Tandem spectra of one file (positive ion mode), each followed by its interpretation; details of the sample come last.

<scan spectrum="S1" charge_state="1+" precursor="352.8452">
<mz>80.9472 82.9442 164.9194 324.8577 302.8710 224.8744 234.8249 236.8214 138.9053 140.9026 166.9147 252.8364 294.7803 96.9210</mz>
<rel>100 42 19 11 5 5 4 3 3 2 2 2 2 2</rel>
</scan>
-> Reads as inorganic or metal-containing ion. Estimated probability 0.80. Retention 35 s.

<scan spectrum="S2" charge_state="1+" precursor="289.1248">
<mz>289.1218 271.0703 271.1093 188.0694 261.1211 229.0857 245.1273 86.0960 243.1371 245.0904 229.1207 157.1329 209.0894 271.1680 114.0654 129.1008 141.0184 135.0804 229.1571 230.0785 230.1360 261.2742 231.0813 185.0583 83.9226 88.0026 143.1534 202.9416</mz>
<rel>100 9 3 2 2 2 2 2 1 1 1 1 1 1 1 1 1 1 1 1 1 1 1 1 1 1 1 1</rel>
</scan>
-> Fragments with one fitting formula: 157.1329 C8H17N2O+, 114.0654 C4H8N3O+, 86.0960 C5H12N+. Often a marker: 86.0960 (leucine or isoleucine immonium); isomers are possible. No formula scored well. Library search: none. Retention 126 s.

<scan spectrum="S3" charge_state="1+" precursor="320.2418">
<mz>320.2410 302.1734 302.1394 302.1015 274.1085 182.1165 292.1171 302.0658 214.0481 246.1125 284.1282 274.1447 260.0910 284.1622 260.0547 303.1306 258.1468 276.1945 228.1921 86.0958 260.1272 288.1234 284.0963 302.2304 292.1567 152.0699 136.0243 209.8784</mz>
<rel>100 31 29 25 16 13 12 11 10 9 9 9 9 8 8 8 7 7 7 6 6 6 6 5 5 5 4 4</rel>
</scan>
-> Losses from the precursor: H2O to 302.2304. Fragments with one fitting formula: 86.0958 C5H12N+. Often a marker: 86.0958 (leucine or isoleucine immonium); isomers are possible. No formula scored well. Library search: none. Retention 199 s.

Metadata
Source given for the study: environmental samples
Mass spectrometer: LTQ Orbitrap Elite
Material: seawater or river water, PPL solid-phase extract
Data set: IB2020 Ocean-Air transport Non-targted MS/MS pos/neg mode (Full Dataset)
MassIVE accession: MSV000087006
